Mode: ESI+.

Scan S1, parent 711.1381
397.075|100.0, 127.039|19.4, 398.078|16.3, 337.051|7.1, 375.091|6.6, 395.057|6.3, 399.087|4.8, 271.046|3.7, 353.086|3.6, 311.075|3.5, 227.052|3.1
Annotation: Best ion formula, uncertain: C28H32NaO20+. Confidence 0.61. RT 1.1 min.
Peak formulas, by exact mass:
- m/z 395.057 C15H16NaO11+
- m/z 127.039 C6H7O3+

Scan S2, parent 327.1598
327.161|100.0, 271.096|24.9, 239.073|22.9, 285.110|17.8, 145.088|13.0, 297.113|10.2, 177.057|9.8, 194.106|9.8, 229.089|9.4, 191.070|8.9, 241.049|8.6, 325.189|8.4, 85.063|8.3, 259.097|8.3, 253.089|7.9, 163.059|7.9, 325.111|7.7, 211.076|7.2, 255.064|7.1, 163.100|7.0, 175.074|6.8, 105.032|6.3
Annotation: Likely formula C20H22O4 ([M+H]+, ion C20H23O4+). RT 1.2 min.

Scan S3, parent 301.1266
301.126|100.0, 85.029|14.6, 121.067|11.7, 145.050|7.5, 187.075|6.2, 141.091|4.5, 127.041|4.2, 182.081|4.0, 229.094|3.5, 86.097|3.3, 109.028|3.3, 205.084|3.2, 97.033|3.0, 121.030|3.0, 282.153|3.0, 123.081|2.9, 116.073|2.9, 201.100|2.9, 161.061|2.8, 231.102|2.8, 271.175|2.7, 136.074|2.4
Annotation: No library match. No confident formula. Small ions: 141.091 C8H13O2+, 86.097 C5H12N+, 85.029 C4H5O2+. Commonly read as 86.097 (leucine or isoleucine immonium), though other structures fit. RT 1.2 min.

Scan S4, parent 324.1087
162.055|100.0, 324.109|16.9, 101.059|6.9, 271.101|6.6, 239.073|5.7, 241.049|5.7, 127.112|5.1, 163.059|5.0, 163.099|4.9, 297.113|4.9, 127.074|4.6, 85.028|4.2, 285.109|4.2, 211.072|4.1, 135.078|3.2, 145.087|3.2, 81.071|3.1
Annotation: Likely formula C15H17NO7 ([M+H]+, ion C15H18NO7+). A better scan would help confirm this. Confidence 0.72. RT 1.2 min.
Peak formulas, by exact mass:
- m/z 324.109 C15H18NO7+ precursor
- m/z 241.049 C14H9O4+ loss of CH9NO3
- m/z 162.055 C9H8NO2+
- m/z 127.074 C7H11O2+
- m/z 101.059 C5H9O2+
- m/z 85.028 C4H5O2+

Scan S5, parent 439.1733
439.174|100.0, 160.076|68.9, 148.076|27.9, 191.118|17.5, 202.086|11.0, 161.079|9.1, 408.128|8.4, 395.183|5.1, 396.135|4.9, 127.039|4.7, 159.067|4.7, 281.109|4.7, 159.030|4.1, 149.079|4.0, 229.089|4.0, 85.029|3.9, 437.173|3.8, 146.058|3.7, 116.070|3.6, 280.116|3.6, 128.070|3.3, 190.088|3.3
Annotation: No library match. No confident formula. Small ions: 127.039 C6H7O3+, 116.070 C5H10NO2+, 85.029 C4H5O2+. RT 1.2 min.

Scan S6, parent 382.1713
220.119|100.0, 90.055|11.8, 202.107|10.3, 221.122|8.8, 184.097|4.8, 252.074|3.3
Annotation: [M+H]+ of C15H27NO10; a weak lead is CC(C)(COC1OC(CO)C(O)C(O)C1O)C(O)C(=O)NCCC(=O)O or something close to it. Class: Fatty Acyls. Confidence 0.55. RT 1.2 min.
Peak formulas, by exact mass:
- m/z 220.119 C9H18NO5+
- m/z 202.107 C9H16NO4+
- m/z 184.097 C9H14NO3+
- m/z 90.055 C3H8NO2+
Chance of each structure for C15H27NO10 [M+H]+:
- CC(C)(COC1OC(CO)C(O)C(O)C1O)C(O)C(=O)NCCC(=O)O (23%)
- something else (77%)

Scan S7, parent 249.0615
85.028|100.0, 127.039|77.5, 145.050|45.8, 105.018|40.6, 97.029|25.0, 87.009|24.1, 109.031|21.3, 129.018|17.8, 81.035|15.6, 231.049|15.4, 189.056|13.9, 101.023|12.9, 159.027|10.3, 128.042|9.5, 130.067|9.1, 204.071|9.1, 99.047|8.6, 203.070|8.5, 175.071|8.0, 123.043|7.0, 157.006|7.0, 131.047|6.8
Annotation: Best ion formula, uncertain: C9H13O8+. Confidence 0.51. RT 1.2 min.
Peak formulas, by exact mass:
- m/z 231.049 C9H11O7+ loss of H2O
- m/z 145.050 C6H9O4+
- m/z 129.018 C5H5O4+
- m/z 127.039 C6H7O3+
- m/z 105.018 C3H5O4+
- m/z 101.023 C4H5O3+
- m/z 97.029 C5H5O2+
- m/z 85.028 C4H5O2+

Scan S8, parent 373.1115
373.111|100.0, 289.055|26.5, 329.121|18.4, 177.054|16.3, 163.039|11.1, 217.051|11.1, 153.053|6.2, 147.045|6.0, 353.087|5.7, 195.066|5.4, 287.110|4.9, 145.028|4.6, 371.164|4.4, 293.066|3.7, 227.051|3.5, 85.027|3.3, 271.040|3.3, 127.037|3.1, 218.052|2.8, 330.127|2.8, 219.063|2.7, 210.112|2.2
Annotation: Best ion formula, uncertain: C14H22NaO10+. Confidence 0.63. RT 1.2 min.
Peak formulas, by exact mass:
- m/z 373.111 C14H22NaO10+ precursor
- m/z 329.121 C13H22NaO8+ loss of CO2
- m/z 289.055 C11H13O9+ loss of C3H9NaO
- m/z 287.110 C11H20NaO7+ loss of C3H2O3
- m/z 219.063 C10H12NaO4+
- m/z 195.066 C10H11O4+
- m/z 177.054 C10H9O3+
- m/z 163.039 C9H7O3+
- m/z 153.053 C6H10NaO3+
- m/z 147.045 C9H7O2+
- m/z 145.028 C9H5O2+
- m/z 127.037 C4H8NaO3+

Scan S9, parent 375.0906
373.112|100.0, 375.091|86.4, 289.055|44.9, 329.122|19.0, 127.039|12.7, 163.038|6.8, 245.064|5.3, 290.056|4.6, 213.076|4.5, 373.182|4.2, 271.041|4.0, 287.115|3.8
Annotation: Likely formula C13H20O11 ([M+Na]+, ion C13H20NaO11+). RT 1.3 min.

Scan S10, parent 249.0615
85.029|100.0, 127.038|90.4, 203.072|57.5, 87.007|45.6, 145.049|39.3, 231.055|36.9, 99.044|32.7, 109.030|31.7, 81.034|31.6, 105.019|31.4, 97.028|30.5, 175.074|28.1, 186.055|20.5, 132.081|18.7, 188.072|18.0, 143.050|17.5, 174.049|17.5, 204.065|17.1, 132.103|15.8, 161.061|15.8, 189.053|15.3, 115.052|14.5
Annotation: Best ion formula, uncertain: C9H13O8+. A better scan would help confirm this. Confidence 0.88. RT 1.3 min.
Peak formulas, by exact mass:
- m/z 145.049 C6H9O4+
- m/z 127.038 C6H7O3+
- m/z 105.019 C3H5O4+
- m/z 99.044 C5H7O2+
- m/z 97.028 C5H5O2+
- m/z 87.007 C3H3O3+
- m/z 85.029 C4H5O2+
- m/z 81.034 C5H5O+

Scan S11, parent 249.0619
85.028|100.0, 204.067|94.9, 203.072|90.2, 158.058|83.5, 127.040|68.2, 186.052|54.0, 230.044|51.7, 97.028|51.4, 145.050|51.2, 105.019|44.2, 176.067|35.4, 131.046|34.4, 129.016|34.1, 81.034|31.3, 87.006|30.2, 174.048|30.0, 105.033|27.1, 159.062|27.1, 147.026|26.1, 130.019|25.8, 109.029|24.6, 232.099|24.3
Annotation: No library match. No confident formula. Small ions: 109.029 C6H5O2+, 105.019 C3H5O4+, 85.028 C4H5O2+, 81.034 C5H5O+. RT 1.3 min.

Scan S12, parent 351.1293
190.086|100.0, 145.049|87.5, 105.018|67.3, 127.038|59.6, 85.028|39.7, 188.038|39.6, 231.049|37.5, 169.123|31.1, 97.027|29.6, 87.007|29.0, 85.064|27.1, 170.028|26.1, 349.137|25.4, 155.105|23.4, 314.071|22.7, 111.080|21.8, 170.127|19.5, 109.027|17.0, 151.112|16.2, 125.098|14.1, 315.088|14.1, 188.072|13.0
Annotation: Best ion formula, uncertain: C14H23O10+. Confidence 0.80. RT 1.3 min.
Peak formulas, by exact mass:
- m/z 231.049 C9H11O7+
- m/z 169.123 C10H17O2+
- m/z 151.112 C10H15O+
- m/z 145.049 C6H9O4+
- m/z 127.038 C6H7O3+
- m/z 111.080 C7H11O+
- m/z 105.018 C3H5O4+
- m/z 87.007 C3H3O3+
- m/z 85.064 C5H9O+
- m/z 85.028 C4H5O2+

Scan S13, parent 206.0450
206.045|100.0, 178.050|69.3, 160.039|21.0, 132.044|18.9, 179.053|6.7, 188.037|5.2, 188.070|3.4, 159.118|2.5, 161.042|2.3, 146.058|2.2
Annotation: [M+H]+ of C10H7NO4, probably xanthurenic acid, O=C(O)c1cc(O)c2cccc(O)c2n1. Class: Quinolines and derivatives. A better scan would help confirm this. Confidence 0.70. RT 1.3 min.
Peak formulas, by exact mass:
- m/z 206.045 C10H8NO4+ precursor
- m/z 178.050 C9H8NO3+ loss of CO
- m/z 160.039 C9H6NO2+ loss of CH2O2
- m/z 132.044 C8H6NO+ loss of C2H2O3
Chance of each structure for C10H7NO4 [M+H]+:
- xanthurenic acid, O=C(O)c1cc(O)c2cccc(O)c2n1 (70%)
- something else (30%)

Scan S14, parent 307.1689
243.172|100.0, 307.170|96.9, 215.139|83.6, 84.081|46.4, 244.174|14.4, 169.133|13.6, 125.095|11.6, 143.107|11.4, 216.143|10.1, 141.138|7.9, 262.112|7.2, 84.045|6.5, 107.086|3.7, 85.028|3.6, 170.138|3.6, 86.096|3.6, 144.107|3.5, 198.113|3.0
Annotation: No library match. No confident formula. Small ions: 143.107 C8H15O2+, 141.138 C8H17N2+, 84.081 C5H10N+, 84.045 C4H6NO+. Commonly read as 84.081 (lysine or pipecolate immonium), though other structures fit. RT 1.3 min.

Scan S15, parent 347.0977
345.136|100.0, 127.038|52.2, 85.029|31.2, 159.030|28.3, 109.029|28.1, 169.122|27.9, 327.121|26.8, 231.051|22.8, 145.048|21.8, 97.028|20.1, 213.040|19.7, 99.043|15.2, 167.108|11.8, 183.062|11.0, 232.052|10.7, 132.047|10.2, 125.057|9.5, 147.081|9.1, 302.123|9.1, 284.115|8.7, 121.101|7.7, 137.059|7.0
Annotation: Best ion formula, uncertain: C14H19O10+. Confidence 0.58. RT 1.3 min.
Peak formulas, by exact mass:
- m/z 231.051 C9H11O7+
- m/z 213.040 C9H9O6+
- m/z 169.122 C10H17O2+
- m/z 159.030 C6H7O5+
- m/z 147.081 C10H11O+
- m/z 137.059 C8H9O2+
- m/z 127.038 C6H7O3+
- m/z 121.101 C9H13+
- m/z 109.029 C6H5O2+
- m/z 99.043 C5H7O2+
- m/z 97.028 C5H5O2+
- m/z 85.029 C4H5O2+

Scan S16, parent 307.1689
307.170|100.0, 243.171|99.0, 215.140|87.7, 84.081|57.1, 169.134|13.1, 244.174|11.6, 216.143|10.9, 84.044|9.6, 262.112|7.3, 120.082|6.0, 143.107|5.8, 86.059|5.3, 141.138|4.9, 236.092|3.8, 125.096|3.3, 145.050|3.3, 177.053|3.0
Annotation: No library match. Tentative formulas, best first: C13H27N2O4S+ 0.50. If right, neutral C13H26N2O4S, [M+H]+. If C13H27N2O4S+: fragment formulas: 262.112 C11H20NO4S+, 243.171 C12H23N2O3+, 215.140 C10H19N2O3+, 169.134 C9H17N2O+, 143.107 C8H15O2+, 141.138 C8H17N2+, 86.059 C4H8NO+, 84.081 C5H10N+, 84.044 C4H6NO+. RT 1.4 min.

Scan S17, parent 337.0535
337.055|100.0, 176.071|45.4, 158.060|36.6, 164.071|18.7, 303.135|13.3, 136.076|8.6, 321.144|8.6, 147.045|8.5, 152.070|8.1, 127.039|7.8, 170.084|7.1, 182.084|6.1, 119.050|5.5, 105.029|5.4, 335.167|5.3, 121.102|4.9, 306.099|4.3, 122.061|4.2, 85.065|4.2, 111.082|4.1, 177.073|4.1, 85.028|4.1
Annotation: Ion formula C13H14NaO9+; adduct and structure open. This ion alone may not settle the call. Much of the strong signal is not assigned to this ion. RT 1.4 min.

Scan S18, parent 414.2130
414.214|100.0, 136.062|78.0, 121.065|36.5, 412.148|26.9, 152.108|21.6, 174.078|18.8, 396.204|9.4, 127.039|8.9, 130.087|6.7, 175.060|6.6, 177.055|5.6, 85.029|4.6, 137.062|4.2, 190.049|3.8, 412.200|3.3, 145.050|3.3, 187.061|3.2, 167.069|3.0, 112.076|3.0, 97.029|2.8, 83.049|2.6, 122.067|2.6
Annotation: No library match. No confident formula. Small ions: 130.087 C6H12NO2+, 127.039 C6H7O3+, 121.065 C8H9O+, 85.029 C4H5O2+. RT 1.4 min.

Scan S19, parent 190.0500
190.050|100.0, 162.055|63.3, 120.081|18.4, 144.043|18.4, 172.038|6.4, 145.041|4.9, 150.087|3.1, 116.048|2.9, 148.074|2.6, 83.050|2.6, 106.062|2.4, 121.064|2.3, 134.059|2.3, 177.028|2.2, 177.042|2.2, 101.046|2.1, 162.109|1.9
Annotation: [M+H]+ of C10H7NO3, probably Kynurenic acid, O=C(O)c1cc(=O)c2ccccc2[nH]1. Class: Quinolines and derivatives. A better scan would help confirm this. Confidence 0.74. RT 1.4 min.
Peak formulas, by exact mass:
- m/z 190.050 C10H8NO3+ precursor
- m/z 162.055 C9H8NO2+ loss of CO
Chance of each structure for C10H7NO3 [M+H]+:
- Kynurenic acid, O=C(O)c1cc(=O)c2ccccc2[nH]1 (74%)
- 8-hydroxy-2-quinolinecarboxylic acid, O=C(O)c1ccc2cccc(O)c2n1 (5%)
- something else (21%)

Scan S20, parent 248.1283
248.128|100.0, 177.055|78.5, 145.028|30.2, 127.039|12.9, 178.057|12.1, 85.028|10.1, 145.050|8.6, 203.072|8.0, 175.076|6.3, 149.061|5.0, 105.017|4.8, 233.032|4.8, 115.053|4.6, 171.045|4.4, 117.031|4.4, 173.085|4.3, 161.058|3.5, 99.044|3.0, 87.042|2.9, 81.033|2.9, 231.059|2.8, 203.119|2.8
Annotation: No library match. Tentative formulas, best first: C14H18NO3+ 0.73. If right, neutral C14H17NO3, [M+H]+. If C14H18NO3+: fragment formulas: 177.055 C10H9O3+, 171.045 C11H7O2+, 145.028 C9H5O2+, 127.039 C6H7O3+, 115.053 C9H7+, 85.028 C4H5O2+. RT 1.5 min.

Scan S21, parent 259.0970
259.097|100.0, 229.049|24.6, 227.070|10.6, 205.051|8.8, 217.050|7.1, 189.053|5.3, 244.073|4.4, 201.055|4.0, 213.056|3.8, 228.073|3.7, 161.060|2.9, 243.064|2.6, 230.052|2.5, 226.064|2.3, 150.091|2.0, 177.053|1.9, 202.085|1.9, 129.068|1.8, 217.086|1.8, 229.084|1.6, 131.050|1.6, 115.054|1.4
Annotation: Likely formula C15H14O4 ([M+H]+, ion C15H15O4+). Confidence 0.90. RT 1.6 min.
Peak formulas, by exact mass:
- m/z 259.097 C15H15O4+ precursor
- m/z 244.073 C14H12O4+•
- m/z 243.064 C14H11O4+ loss of CH4
- m/z 229.049 C13H9O4+ loss of C2H6
- m/z 227.070 C14H11O3+ loss of CH4O
- m/z 217.086 C13H13O3+ loss of C2H2O
- m/z 217.050 C12H9O4+ loss of C3H6
- m/z 201.055 C12H9O3+ loss of C3H6O
- m/z 161.060 C10H9O2+ loss of C5H6O2
- m/z 131.050 C9H7O+
- m/z 115.054 C9H7+
Chance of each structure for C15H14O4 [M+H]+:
- Xanthoxyletin, COc1c2c(cc3oc(=O)ccc13)OC(C)(C)C=C2 (24%)
- 5-Methoxyseselin, COc1cc2c(c3oc(=O)ccc13)C=CC(C)(C)O2 (7%)
- something else (69%)

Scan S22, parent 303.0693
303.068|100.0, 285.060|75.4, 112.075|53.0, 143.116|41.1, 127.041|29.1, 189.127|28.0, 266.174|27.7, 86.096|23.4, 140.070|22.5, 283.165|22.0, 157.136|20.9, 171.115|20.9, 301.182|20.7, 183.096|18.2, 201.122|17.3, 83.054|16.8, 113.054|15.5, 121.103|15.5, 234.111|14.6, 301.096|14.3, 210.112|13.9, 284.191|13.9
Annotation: Best ion formula, uncertain: C16H13ClFN2O+. RT 1.6 min.

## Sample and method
Source: Citrus sinensis
Mass spectrometer: maXis 4G
Preparation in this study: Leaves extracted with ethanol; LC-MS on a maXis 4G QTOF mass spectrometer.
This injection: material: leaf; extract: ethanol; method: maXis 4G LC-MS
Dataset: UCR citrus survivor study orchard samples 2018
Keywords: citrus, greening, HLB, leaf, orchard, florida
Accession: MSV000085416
